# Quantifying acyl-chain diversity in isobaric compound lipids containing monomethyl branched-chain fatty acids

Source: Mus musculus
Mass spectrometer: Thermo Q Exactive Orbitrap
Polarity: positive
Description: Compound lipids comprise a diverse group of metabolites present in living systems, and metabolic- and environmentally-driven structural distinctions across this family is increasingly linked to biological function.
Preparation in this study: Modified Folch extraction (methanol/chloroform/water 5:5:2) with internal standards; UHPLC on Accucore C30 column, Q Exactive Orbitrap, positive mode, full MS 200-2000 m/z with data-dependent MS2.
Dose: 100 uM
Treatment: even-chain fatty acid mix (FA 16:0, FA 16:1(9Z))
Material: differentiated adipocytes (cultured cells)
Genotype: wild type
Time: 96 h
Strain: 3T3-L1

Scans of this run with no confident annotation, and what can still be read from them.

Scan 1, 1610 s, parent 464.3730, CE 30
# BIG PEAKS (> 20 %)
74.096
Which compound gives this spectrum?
Best ion formula, uncertain: C28H50NO4+. Confidence 0.78.
Peak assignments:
  m/z 74.096 C4H12N+

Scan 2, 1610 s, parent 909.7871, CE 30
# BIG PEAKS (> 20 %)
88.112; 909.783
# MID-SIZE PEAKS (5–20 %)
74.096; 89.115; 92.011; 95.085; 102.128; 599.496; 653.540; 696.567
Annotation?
The ion is C57H106NaO6+. This ion alone may not settle the call. Much of the strong signal is not assigned to this ion.

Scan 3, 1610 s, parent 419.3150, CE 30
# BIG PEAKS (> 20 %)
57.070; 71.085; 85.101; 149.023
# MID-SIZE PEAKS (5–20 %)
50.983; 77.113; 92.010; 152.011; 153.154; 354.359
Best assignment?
C26H43O4+; most likely C26H42O4 as [M+H]+. No structure assigned. Likely class: Benzene and substituted derivatives. Confidence 0.96.
Peak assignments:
  m/z 57.070 C4H9+
  m/z 71.085 C5H11+
  m/z 85.101 C6H13+
  m/z 149.023 C8H5O3+
Candidates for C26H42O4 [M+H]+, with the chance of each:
  Diisononyl phthalate, CC(C)CCCCCCOC(=O)c1ccccc1C(=O)OCCCCCCC(C)C: 30%
  Bis(3,5,5-trimethylhexyl) phthalate, CC(CCOC(=O)c1ccccc1C(=O)OCCC(C)CC(C)(C)C)CC(C)(C)C: 5%
  bis(2,4-dimethylheptyl) benzene-1,2-dicarboxylate, CCCC(C)CC(C)COC(=O)c1ccccc1C(=O)OCC(C)CC(C)CCC: 3%
  other: 62%

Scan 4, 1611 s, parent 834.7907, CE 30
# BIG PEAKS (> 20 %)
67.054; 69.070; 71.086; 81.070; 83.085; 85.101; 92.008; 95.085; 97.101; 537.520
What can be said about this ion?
Best ion formula, uncertain: C53H104NO5+.
Peak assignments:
  m/z 67.054 C5H7+
  m/z 69.070 C5H9+
  m/z 71.086 C5H11+
  m/z 81.070 C6H9+
  m/z 83.085 C6H11+
  m/z 85.101 C6H13+
  m/z 95.085 C7H11+
  m/z 97.101 C7H13+

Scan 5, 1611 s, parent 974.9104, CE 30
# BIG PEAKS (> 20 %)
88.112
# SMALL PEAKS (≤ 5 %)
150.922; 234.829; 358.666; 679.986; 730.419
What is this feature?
Best ion formula, uncertain: C62H120NO6+. Likely class: Glycerolipids. Confidence 0.74.

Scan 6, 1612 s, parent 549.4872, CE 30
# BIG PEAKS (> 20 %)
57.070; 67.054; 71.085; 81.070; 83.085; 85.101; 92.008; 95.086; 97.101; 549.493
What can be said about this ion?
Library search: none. No formula scored well. Fragments with one fitting formula: 97.101 C7H13+, 95.086 C7H11+, 85.101 C6H13+, 83.085 C6H11+, 81.070 C6H9+, 71.085 C5H11+, 67.054 C5H7+, 57.070 C4H9+.

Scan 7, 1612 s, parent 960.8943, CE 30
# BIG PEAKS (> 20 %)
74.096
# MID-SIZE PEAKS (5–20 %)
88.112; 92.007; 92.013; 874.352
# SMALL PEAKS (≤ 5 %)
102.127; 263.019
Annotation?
Best ion formula, uncertain: C61H118NO6+. Likely class: Glycerolipids. Confidence 0.81.

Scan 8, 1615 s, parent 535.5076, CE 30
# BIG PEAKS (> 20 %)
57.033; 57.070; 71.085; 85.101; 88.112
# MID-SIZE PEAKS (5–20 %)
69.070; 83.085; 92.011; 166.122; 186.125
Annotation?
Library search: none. No formula scored well. Fragments with one fitting formula: 166.122 C10H16NO+, 88.112 C5H14N+, 85.101 C6H13+, 83.085 C6H11+, 71.085 C5H11+, 69.070 C5H9+, 57.070 C4H9+, 57.033 C3H5O+.

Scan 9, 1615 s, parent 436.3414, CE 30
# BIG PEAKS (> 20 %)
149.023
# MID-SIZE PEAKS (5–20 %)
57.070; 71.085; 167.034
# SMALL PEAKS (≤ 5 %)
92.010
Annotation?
C26H46NO4+; most likely C26H42O4 as [M+NH4]+. No structure assigned. Likely class: Benzene and substituted derivatives. Confidence 0.92.
Peak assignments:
  m/z 57.070 C4H9+
  m/z 71.085 C5H11+
  m/z 149.023 C8H5O3+
  m/z 167.034 C8H7O4+
Candidates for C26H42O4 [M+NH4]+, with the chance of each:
  Dinonyl phthalate, CCCCCCCCCOC(=O)c1ccccc1C(=O)OCCCCCCCCC: 11%
  Octyl decyl phthalate, CCCCCCCCCCOC(=O)c1ccccc1C(=O)OCCCCCCCC: 5%
  1-O-heptyl 2-O-undecyl benzene-1,2-dicarboxylate, CCCCCCCCCCCOC(=O)c1ccccc1C(=O)OCCCCCCC: 4%
  bis(2-ethylheptyl) benzene-1,2-dicarboxylate, CCCCCC(CC)COC(=O)c1ccccc1C(=O)OCC(CC)CCCCC: 3%
  other: 77%

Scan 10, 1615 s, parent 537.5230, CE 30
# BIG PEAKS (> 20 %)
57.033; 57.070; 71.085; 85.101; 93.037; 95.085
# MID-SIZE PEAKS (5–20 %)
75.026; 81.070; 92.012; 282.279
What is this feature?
Best ion formula, uncertain: C35H69O3+. Confidence 0.60.
Peak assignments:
  m/z 57.033 C3H5O+
  m/z 57.070 C4H9+
  m/z 71.085 C5H11+
  m/z 81.070 C6H9+
  m/z 85.101 C6H13+
  m/z 95.085 C7H11+

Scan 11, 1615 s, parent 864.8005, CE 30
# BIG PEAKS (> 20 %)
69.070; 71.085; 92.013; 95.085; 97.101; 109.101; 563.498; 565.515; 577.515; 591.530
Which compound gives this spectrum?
The ion is C54H106NO6+. Likely class: Glycerolipids. Confidence 1.00.
Peak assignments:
  m/z 69.070 C5H9+
  m/z 71.085 C5H11+
  m/z 95.085 C7H11+
  m/z 97.101 C7H13+
  m/z 109.101 C8H13+

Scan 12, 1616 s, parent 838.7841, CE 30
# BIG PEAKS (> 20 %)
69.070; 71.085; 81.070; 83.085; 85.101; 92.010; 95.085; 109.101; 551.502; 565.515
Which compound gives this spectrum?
The ion is C52H104NO6+. Likely class: Glycerolipids. Confidence 0.99.
Peak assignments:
  m/z 69.070 C5H9+
  m/z 71.085 C5H11+
  m/z 81.070 C6H9+
  m/z 83.085 C6H11+
  m/z 85.101 C6H13+
  m/z 95.085 C7H11+
  m/z 109.101 C8H13+
  m/z 551.502 C35H67O4+

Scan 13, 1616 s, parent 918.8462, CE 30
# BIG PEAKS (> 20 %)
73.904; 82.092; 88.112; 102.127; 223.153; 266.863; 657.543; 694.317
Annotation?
Best ion formula, uncertain: C58H112NO6+. Likely class: Glycerolipids. Confidence 0.79.
Peak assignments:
  m/z 223.153 C10H23O5+

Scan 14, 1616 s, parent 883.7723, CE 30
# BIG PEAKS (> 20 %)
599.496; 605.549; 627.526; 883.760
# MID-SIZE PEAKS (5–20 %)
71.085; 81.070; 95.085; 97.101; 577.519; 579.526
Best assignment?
The ion is C55H104NaO6+. Likely class: Glycerolipids. This ion alone may not settle the call. Confidence 0.96.
Peak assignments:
  m/z 71.085 C5H11+
  m/z 81.070 C6H9+
  m/z 95.085 C7H11+
  m/z 97.101 C7H13+
  m/z 577.519 C37H69O4+
  m/z 605.549 C39H73O4+

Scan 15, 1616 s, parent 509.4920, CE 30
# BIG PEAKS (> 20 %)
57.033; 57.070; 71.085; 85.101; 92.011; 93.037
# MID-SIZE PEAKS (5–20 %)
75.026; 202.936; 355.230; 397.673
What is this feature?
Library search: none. No formula scored well. Fragments with one fitting formula: 85.101 C6H13+, 71.085 C5H11+, 57.070 C4H9+, 57.033 C3H5O+.
